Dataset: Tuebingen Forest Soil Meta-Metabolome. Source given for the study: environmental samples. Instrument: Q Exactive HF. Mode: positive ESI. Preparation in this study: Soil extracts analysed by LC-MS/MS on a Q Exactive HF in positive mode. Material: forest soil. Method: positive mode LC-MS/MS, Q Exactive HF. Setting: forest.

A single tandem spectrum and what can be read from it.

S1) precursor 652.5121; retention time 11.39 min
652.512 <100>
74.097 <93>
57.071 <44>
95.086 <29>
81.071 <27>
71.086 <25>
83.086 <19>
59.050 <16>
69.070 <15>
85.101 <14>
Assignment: Small ions: 95.086 C7H11+, 85.101 C6H13+, 83.086 C6H11+, 69.070 C5H9+, 59.050 C3H7O+. No formula scored well. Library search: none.
